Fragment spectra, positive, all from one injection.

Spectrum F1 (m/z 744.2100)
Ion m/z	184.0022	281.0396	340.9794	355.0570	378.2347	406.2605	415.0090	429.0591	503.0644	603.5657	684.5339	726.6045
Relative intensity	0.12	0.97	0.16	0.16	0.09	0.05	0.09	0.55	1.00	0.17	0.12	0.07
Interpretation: Reads as siloxane background ion. A better scan would help confirm this. Estimated probability 0.93. Observed at 61.8 min.

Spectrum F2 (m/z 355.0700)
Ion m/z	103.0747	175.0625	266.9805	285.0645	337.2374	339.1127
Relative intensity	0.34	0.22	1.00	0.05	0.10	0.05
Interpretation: Reads as siloxane background ion. A better scan would help confirm this. Estimated probability 0.93. Observed at 62.4 min.

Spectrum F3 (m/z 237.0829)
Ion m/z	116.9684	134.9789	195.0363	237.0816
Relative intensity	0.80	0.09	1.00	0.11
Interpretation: Probably not a sample metabolite as such: calcium adduct ion, CaC8H21O3S+. Estimated probability 0.93. Observed at 62.6 min.

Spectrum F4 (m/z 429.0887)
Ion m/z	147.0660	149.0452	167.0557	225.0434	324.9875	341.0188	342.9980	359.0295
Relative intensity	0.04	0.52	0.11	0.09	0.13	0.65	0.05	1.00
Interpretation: Reads as siloxane background ion. Estimated probability 0.95. Observed at 63.6 min.

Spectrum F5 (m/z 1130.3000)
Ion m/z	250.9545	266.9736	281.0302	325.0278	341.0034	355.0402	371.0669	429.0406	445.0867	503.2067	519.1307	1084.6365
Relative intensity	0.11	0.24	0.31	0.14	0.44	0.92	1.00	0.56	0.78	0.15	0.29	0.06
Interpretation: Reads as siloxane background ion. A better scan would help confirm this. Estimated probability 0.93. Observed at 63.9 min.

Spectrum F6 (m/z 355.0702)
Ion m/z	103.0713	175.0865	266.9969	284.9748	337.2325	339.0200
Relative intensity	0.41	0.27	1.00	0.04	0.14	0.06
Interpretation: Reads as siloxane background ion. A better scan would help confirm this. Estimated probability 0.93. Observed at 64.6 min.

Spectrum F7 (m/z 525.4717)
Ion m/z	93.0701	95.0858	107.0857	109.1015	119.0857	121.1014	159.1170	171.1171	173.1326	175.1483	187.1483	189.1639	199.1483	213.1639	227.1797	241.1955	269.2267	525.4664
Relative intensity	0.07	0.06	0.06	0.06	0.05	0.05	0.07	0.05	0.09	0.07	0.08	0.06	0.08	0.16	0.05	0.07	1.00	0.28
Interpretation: Low-mass fragments fit 173.1326 C13H17+, 159.1170 C12H15+, 121.1014 C9H13+, 119.0857 C9H11+, 109.1015 C8H13+, 107.0857 C8H11+, 95.0858 C7H11+, 93.0701 C7H9+. Observed at 65.5 min.

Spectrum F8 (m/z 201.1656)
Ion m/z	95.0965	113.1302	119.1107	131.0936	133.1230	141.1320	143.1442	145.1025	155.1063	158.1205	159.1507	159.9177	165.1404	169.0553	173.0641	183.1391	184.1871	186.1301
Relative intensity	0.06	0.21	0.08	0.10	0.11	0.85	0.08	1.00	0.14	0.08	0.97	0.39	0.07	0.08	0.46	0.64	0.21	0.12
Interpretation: Losses from the precursor: C4H8 to 145.1025. Observed at 65.6 min.

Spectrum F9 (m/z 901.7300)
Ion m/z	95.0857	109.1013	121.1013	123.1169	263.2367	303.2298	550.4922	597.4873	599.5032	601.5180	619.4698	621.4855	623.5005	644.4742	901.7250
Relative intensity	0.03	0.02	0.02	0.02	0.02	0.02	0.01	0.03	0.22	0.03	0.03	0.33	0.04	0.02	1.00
annotation	C7H11+	C8H13+	C9H13+	C9H15+	C18H31O+	C18H32NaO2+	-	-	-	-	C39H64NaO4+	C39H66NaO4+	C39H68NaO4+	-	precursor
Interpretation: Best ion formula, uncertain: C57H98NaO6+. Observed at 68.9 min.

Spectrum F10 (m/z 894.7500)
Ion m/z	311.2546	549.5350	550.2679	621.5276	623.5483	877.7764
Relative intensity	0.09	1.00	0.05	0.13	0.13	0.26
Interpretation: Best ion formula, uncertain: C55H101NNaO6+. Another ion of the same compound would help confirm this. Observed at 69.0 min.

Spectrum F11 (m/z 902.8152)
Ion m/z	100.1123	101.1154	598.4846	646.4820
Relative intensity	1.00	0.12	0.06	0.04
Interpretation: Best ion formula, uncertain: C57H108NO6+. Estimated probability 0.78. Observed at 69.3 min.

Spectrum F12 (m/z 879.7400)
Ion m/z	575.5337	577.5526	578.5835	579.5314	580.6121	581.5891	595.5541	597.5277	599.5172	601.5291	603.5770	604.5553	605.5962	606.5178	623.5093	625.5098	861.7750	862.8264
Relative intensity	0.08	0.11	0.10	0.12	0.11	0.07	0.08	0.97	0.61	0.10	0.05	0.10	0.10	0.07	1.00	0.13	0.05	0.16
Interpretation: The ion is C55H100NaO6+. A better scan would help confirm this. Observed at 70.5 min.

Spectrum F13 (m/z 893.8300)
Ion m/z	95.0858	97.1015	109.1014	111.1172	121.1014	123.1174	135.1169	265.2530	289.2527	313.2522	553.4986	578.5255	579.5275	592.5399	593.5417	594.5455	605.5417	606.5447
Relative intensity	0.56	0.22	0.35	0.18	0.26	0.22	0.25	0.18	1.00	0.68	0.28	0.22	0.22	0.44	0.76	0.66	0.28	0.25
annotation	C7H11+	C7H13+	C8H13+	C8H15+	C9H13+	C9H15+	C10H15+	C18H33O+	C20H33O+	C22H33O+	-	-	-	-	-	C37H72NO4+	C38H71NO4+•	C38H72NO4+
Interpretation: Best ion formula, uncertain: C55H109N2O6+. Another ion of the same compound would help confirm this. Estimated probability 0.64. Observed at 71.4 min.

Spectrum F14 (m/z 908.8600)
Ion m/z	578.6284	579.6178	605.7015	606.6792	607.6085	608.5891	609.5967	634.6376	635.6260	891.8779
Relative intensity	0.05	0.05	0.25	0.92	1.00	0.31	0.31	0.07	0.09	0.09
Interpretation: Best ion formula, uncertain: C57H112NO6+. What was isolated is the M+2 isotope of that ion. Observed at 72.2 min.

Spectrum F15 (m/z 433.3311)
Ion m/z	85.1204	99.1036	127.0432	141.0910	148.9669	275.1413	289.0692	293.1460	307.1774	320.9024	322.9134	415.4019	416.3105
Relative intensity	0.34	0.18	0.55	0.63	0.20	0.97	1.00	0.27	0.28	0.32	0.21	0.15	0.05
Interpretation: Best ion formula, uncertain: C27H45O4+. Some main peaks are unassigned, so the spectrum may be mixed. Observed at 72.5 min.

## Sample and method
Organism or sample type: Mus musculus
Mass spectrometer: LTQ Orbitrap Velos
Preparation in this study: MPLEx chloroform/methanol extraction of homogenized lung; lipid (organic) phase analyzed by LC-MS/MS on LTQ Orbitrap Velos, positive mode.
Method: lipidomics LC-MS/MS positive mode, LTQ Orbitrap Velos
Material: lung
Time: 2 days
Dataset: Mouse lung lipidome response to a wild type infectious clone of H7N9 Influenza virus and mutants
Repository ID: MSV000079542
